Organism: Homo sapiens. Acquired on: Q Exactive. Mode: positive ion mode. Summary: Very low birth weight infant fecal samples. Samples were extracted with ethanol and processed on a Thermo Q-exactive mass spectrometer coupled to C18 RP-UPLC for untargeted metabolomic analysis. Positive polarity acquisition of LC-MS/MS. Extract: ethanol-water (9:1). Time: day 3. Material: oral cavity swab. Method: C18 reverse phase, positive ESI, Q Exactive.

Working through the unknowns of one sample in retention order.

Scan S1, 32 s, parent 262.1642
++++ (> 70 %):
216.124 [C10H18NO4+], 104.107 [C5H14NO+]
+++ (30–70 %):
176.118, 99.044 [C5H7O2+], 181.086 [C10H13O3+], 209.081, 95.049 [C6H7O+], 209.118 [C12H17O3+], 191.107 [C12H15O2+], 167.070 [C9H11O3+], 97.065 [C6H9O+], 83.049 [C5H7O+], 109.065 [C7H9O+], 227.092, 174.103, 98.096 [C6H12N+], 81.070 [C6H9+], 139.076 [C8H11O2+], 163.075 [C10H11O2+], 101.060 [C5H9O2+], 113.060 [C6H9O2+], 156.102 [C8H14NO2+], 93.070 [C7H9+], 97.029 [C5H5O2+], 87.044 [C4H7O2+], 167.107 [C10H15O2+], 129.055 [C6H9O3+], 233.069
Annotation: Likely formula C12H23NO5 ([M+H]+, ion C12H24NO5+). This scan alone may not settle the call.

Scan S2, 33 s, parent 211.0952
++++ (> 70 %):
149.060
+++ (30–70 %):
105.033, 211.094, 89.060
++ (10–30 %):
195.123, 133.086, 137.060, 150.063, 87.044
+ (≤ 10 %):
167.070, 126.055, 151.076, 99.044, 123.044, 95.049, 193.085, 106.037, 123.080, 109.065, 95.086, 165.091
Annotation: Formula candidates: C11H15O4+ (82% of fragment height). If right, neutral C11H14O4, [M+H]+. Under C11H15O4+: main product ions: 193.085 C11H13O3+, 167.070 C9H11O3+, 151.076 C9H11O2+, 149.060 C9H9O2+, 137.060 C8H9O2+, 123.044 C7H7O2+, 105.033 C7H5O+, 99.044 C5H7O2+, 95.049 C6H7O+, 89.060 C4H9O2+, 87.044 C4H7O2+.

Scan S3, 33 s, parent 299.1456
++++ (> 70 %):
299.146 [precursor]
+ (≤ 10 %):
167.070, 85.028 [C4H5O2+], 181.050, 281.136 [C13H22NaO5+], 239.090 [C10H16NaO5+], 145.049 [C6H9O4+], 238.113, 73.065 [C4H9O+], 99.044 [C5H7O2+], 126.055, 97.028 [C5H5O2+], 137.060 [C8H9O2+], 169.050, 87.044 [C4H7O2+], 137.024 [C7H5O3+], 225.075 [C9H14NaO5+], 179.070 [C10H11O3+], 81.070 [C6H9+], 165.054 [C7H10NaO3+], 127.039 [C6H7O3+], 109.065 [C7H9O+], 95.049 [C6H7O+], 177.055, 151.075 [C9H11O2+], 207.063, 282.171, 281.100
Annotation: Likely formula C13H24O6 ([M+Na]+, ion C13H24NaO6+). This scan alone may not settle the call.

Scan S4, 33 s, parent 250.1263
++++ (> 70 %):
125.096
+++ (30–70 %):
107.085 [C8H11+], 215.091 [C10H15O5+]
++ (10–30 %):
197.081 [C10H13O4+], 95.049 [C6H7O+], 59.050 [C3H7O+], 99.044 [C5H7O2+], 109.065 [C7H9O+], 151.039 [C8H7O3+], 169.086 [C9H13O3+], 123.080, 151.075 [C9H11O2+], 126.100, 83.049 [C5H7O+]
+ (≤ 10 %):
155.070 [C8H11O3+], 81.070 [C6H9+], 97.065 [C6H9O+], 127.076 [C7H11O2+], 87.044 [C4H7O2+], 95.085 [C7H11+], 85.065 [C5H9O+], 137.060 [C8H9O2+], 164.107, 121.065 [C8H9O+], 93.070 [C7H9+], 179.070 [C10H11O3+], 71.049 [C4H7O+], 143.107 [C8H15O2+]
Annotation: Ion formula probably C10H20NO6+. This scan alone may not settle the call.

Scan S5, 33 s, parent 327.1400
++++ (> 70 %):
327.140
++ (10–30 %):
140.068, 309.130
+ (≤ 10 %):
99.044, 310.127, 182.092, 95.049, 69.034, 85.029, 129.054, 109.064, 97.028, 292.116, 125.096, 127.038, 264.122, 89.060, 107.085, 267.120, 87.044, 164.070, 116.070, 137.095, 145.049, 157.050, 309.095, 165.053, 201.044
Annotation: Neutral losses: H2O to 309.130, C2H4O2 to 267.120. Small ions: 116.070 C5H10NO2+, 89.060 C4H9O2+, 87.044 C4H7O2+, 85.029 C4H5O2+.

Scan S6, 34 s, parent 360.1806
++++ (> 70 %):
163.075 [C10H11O2+]
+++ (30–70 %):
105.033 [C7H5O+], 85.028 [C4H5O2+]
++ (10–30 %):
203.053, 127.039 [C6H7O3+], 140.068, 145.049 [C6H9O4+], 129.018 [C5H5O4+], 197.129, 164.079, 149.060 [C9H9O2+]
+ (≤ 10 %):
97.028 [C5H5O2+], 167.070 [C9H11O3+], 123.044 [C7H7O2+], 185.081 [C9H13O4+], 69.034 [C4H5O+], 181.050 [C9H9O4+], 199.145, 181.083, 104.107, 201.044
Annotation: Ion formula C20H26NO5+; adduct and structure open. This scan alone may not settle the call.

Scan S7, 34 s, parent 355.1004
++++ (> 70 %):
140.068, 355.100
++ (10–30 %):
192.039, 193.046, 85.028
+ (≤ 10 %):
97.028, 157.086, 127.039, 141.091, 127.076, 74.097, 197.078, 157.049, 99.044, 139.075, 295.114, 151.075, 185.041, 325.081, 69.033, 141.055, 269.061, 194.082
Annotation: Likely formula C14H20O9 ([M+Na]+, ion C14H20NaO9+).

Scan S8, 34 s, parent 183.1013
++++ (> 70 %):
95.049 [C6H7O+], 102.091
+++ (30–70 %):
123.080, 165.091 [C10H13O2+], 137.060 [C8H9O2+], 123.044 [C7H7O2+], 125.060 [C7H9O2+], 109.065 [C7H9O+], 113.964, 99.044 [C5H7O2+], 137.096 [C9H13O+], 183.101 [precursor], 95.085 [C7H11+]
++ (10–30 %):
93.070 [C7H9+], 97.065 [C6H9O+], 155.070 [C8H11O3+], 165.055, 81.070 [C6H9+], 119.086 [C9H11+], 147.080 [C10H11O+], 67.055 [C5H7+], 131.974, 85.029 [C4H5O2+], 71.049 [C4H7O+], 109.101 [C8H13+], 133.028, 83.049 [C5H7O+], 119.049 [C8H7O+]
Annotation: Likely formula C10H14O3 ([M+H]+, ion C10H15O3+).

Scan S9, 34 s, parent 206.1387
++++ (> 70 %):
171.065, 113.060 [C6H9O2+]
+++ (30–70 %):
153.091 [C9H13O2+], 125.060 [C7H9O2+], 111.080 [C7H11O+], 76.076, 81.070 [C6H9+]
++ (10–30 %):
206.139 [precursor], 95.049 [C6H7O+], 83.049 [C5H7O+], 171.101 [C9H15O3+], 153.055, 97.065 [C6H9O+], 129.055 [C6H9O3+], 188.128 [C9H18NO3+], 149.096, 102.055, 141.091 [C8H13O2+]
+ (≤ 10 %):
172.068, 189.075, 93.070 [C7H9+], 58.066, 79.054 [C6H7+], 101.060 [C5H9O2+], 109.065 [C7H9O+], 71.049 [C4H7O+], 147.080, 170.117 [C9H16NO2+]
Annotation: Ion formula probably C9H20NO4+.

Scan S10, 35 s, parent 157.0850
++++ (> 70 %):
97.028 [C5H5O2+]
++ (10–30 %):
99.044 [C5H7O2+], 97.065 [C6H9O+], 157.084, 71.049 [C4H7O+], 125.002
+ (≤ 10 %):
111.080 [C7H11O+], 69.070 [C5H9+], 70.065, 138.091, 139.075 [C8H11O2+], 98.032, 111.044 [C6H7O2+], 83.049 [C5H7O+], 106.992, 93.070 [C7H9+], 87.044 [C4H7O2+], 69.034, 97.008, 115.075, 98.060
Annotation: Likely formula C8H12O3 ([M+H]+, ion C8H13O3+).

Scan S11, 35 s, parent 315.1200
++++ (> 70 %):
149.060 [C9H9O2+ (*CCOC(=O)c1ccccc1)]
++ (10–30 %):
105.033 [C7H5O+ benzoyl], 150.063
Annotation: [M+H]+ of C18H18O5, probably Diethylene glycol dibenzoate, O=C(OCCOCCOC(=O)c1ccccc1)c1ccccc1. This scan alone may not settle the call.
Possible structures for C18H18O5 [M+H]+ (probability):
Diethylene glycol dibenzoate, O=C(OCCOCCOC(=O)c1ccccc1)c1ccccc1: 0.70
none of these: 0.30

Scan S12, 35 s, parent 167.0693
++++ (> 70 %):
167.070 [precursor]
++ (10–30 %):
121.065 [C8H9O+], 84.960, 93.070 [C7H9+], 149.060 [C9H9O2+], 125.060 [C7H9O2+]
+ (≤ 10 %):
79.054 [C6H7+], 107.049 [C7H7O+], 140.070, 123.044 [C7H7O2+], 107.085, 95.049 [C6H7O+], 85.028 [C4H5O2+], 139.075 [C8H11O2+], 109.065 [C7H9O+], 121.101, 55.018 [C3H3O+], 125.096, 97.065 [C6H9O+], 150.091, 108.045, 81.070 [C6H9+], 149.096, 126.055, 91.054 [C7H7+], 123.080, 56.965, 111.081 [C7H11O+]
Annotation: Likely formula C9H10O3 ([M+H]+, ion C9H11O3+).
Possible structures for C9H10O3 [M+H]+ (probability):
3-(4-hydroxyphenyl)propionic acid, O=C(O)CCc1ccc(O)cc1: 0.14
Paeonol, COc1ccc(C(C)=O)c(O)c1: 0.04
none of these: 0.82

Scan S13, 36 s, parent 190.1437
++++ (> 70 %):
81.070 [C6H9+], 125.060, 137.060, 95.049 [C6H7O+]
+++ (30–70 %):
109.065 [C7H9O+], 111.081 [C7H11O+], 167.977, 83.049 [C5H7O+], 155.070, 97.065 [C6H9O+], 127.075 [C7H11O2+], 113.060 [C6H9O2+], 153.055, 173.082, 153.091, 79.055 [C6H7+], 111.044, 69.034 [C4H5O+], 93.070 [C7H9+]
++ (10–30 %):
107.085 [C8H11+], 131.085, 139.982, 85.065 [C5H9O+], 129.054, 99.044 [C5H7O2+], 87.044 [C4H7O2+], 145.101, 55.055 [C4H7+]
Annotation: Likely formula C9H16O3 ([M+NH4]+, ion C9H20NO3+).

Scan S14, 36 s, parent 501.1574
++++ (> 70 %):
501.158 [precursor]
++ (10–30 %):
140.068, 317.084, 137.060 [C8H9O2+]
+ (≤ 10 %):
206.055, 299.110, 285.058, 299.145 [C13H24NaO6+], 269.099 [C11H18NaO6+], 179.068 [C8H12NaO3+], 239.088 [C10H16NaO5+], 207.061, 283.115 [C12H20NaO6+], 241.105, 127.037 [C4H8NaO3+], 285.130 [C12H22NaO6+], 225.074, 456.682, 138.063, 94.966, 85.029 [C4H5O2+], 53.043, 71.008
Annotation: Ion formula C20H30NaO13+; adduct and structure open.

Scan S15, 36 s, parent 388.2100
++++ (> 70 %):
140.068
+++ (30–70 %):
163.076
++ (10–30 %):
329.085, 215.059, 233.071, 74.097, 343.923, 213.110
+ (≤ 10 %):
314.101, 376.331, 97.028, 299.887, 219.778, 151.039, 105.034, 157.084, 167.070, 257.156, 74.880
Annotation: Ion formula probably C22H30NO5+. This scan alone may not settle the call.

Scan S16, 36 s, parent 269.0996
++++ (> 70 %):
269.099 [precursor]
++ (10–30 %):
151.039 [C8H7O3+]
+ (≤ 10 %):
167.070 [C9H11O3+], 125.060 [C7H9O2+], 109.065 [C7H9O+], 99.044 [C5H7O2+], 87.044 [C4H7O2+], 165.053 [C7H10NaO3+], 123.080, 251.090 [C11H16NaO5+], 121.065 [C8H9O+], 81.070 [C6H9+], 239.089 [C10H16NaO5+], 151.075 [C9H11O2+], 251.127, 209.079 [C9H14NaO4+], 107.085 [C8H11+], 95.085 [C7H11+], 135.080, 175.096 [C8H15O4+], 209.117, 126.054, 179.069, 229.038, 201.043, 71.049 [C4H7O+], 123.044 [C7H7O2+], 191.106
Annotation: Ion formula probably C11H18NaO6+. This scan alone may not settle the call.

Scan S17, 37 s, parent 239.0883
++++ (> 70 %):
239.089 [precursor]
++ (10–30 %):
179.068 [C8H12NaO3+], 105.033 [C7H5O+], 195.123, 163.075 [C10H11O2+], 89.060 [C4H9O2+], 59.050 [C3H7O+]
+ (≤ 10 %):
133.086, 150.055, 221.079 [C10H14NaO4+], 95.049 [C6H7O+], 189.044, 181.049, 109.065 [C7H9O+], 99.044 [C5H7O2+], 87.044 [C4H7O2+], 81.070 [C6H9+], 180.072, 97.065 [C6H9O+], 123.080, 221.117, 164.079, 135.080, 193.086, 161.096, 215.022, 153.091 [C9H13O2+], 126.055
Annotation: Ion formula probably C10H16NaO5+. This scan alone may not settle the call.

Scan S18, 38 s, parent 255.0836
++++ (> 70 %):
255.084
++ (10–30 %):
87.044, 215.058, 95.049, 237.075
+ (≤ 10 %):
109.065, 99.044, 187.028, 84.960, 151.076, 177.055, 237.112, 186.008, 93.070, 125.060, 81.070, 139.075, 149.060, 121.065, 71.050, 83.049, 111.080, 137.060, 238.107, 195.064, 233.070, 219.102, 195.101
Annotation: Neutral losses: H2O to 237.075, C2H4O2 to 195.064. Small ions: 93.070 C7H9+, 87.044 C4H7O2+, 81.070 C6H9+.

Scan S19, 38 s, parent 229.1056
++++ (> 70 %):
167.070 [C9H11O3+]
++ (10–30 %):
229.105 [precursor], 126.055, 104.107, 201.043, 168.074
+ (≤ 10 %):
151.076 [C9H11O2+], 219.054, 193.086 [C11H13O3+], 109.065 [C7H9O+], 95.049 [C6H7O+], 99.044 [C5H7O2+], 169.086 [C9H13O3+], 81.070 [C6H9+], 165.091 [C10H13O2+], 109.101 [C8H13+], 123.080, 95.086 [C7H11+], 211.095 [C11H15O4+], 127.075 [C7H11O2+], 84.960, 125.060 [C7H9O2+], 70.065, 149.060 [C9H9O2+], 84.044, 187.027, 137.060 [C8H9O2+], 123.044
Annotation: Likely formula C11H16O5 ([M+H]+, ion C11H17O5+). This scan alone may not settle the call.
